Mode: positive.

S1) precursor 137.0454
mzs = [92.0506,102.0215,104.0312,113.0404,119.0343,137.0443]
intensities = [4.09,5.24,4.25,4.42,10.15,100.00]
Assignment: C5H5N4O+; most likely C5H4N4O as [M+H]+. No structure assigned. Observed at 0.5 min.

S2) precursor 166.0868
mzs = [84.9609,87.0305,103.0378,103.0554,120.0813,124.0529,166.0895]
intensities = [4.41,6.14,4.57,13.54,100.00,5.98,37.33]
assignment = ["","","","","C8H10N+ phenylalanine immonium","",""]
Assignment: [M+H]+ of C9H11NO2, probably Phenylalanine, NC(Cc1ccccc1)C(=O)O. This scan alone may not settle the call. (p = 0.77). Observed at 0.7 min.
Chance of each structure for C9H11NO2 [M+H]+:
  Phenylalanine, NC(Cc1ccccc1)C(=O)O 77%
  not listed 23%

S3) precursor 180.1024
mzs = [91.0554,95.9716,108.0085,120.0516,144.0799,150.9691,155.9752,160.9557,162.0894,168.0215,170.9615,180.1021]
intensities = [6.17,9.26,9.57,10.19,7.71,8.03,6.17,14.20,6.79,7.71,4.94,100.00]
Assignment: Tentative composition C10H14NO2+. Observed at 0.7 min.

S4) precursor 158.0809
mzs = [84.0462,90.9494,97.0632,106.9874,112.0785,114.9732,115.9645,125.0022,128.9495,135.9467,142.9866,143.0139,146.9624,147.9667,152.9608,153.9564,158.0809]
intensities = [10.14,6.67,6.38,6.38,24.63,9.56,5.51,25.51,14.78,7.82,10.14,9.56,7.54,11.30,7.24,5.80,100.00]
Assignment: Tentative composition C7H12NO3+. Observed at 0.8 min.

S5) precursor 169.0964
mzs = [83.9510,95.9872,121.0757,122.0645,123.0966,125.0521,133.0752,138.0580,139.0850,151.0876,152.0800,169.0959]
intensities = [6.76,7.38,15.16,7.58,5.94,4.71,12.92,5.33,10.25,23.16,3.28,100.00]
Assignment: C8H13N2O2+; most likely C8H12N2O2 as [M+H]+. No structure assigned. Observed at 0.9 min.

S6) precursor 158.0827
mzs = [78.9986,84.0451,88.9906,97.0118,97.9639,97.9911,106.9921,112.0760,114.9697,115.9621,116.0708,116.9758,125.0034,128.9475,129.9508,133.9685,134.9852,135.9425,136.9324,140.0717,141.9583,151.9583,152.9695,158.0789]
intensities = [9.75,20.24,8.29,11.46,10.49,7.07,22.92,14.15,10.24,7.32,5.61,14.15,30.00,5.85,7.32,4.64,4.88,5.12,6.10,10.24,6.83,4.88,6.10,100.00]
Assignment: Neutral losses: H2O to 140.0717, C2H2O to 116.0708, CH2O2 to 112.0760. Small ions: 116.0708 C5H10NO2+, 112.0760 C6H10NO+, 84.0451 C4H6NO+. Commonly read as 84.0451 (glutamate or glutamine fragment), though other structures fit. Observed at 0.9 min.

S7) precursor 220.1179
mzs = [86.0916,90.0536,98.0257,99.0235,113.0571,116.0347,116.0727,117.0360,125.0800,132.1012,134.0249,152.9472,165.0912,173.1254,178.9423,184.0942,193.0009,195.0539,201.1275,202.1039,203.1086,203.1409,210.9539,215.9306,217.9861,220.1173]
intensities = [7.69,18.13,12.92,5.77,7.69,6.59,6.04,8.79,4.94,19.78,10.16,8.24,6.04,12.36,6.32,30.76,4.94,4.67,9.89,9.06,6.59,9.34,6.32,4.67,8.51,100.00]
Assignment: Ion formula C9H18NO5+; adduct and structure open. Observed at 0.9 min.

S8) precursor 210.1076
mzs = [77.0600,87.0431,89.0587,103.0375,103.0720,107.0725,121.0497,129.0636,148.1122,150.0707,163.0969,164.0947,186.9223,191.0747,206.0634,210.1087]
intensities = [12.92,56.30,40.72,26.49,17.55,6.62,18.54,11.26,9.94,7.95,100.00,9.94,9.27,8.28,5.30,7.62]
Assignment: Small ions: 148.1122 C10H14N+, 89.0587 C4H9O2+, 87.0431 C4H7O2+, 77.0600 C3H9O2+. Commonly read as 89.0587 (polyethylene glycol unit), though other structures fit. Observed at 1.0 min.

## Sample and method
Sample origin: Homo sapiens
MS platform: maXis
Study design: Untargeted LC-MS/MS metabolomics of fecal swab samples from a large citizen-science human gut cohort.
Material: feces
Clinical group: healthy
Extract: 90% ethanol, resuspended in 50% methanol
Study: AmericanGut3K dataset
MassIVE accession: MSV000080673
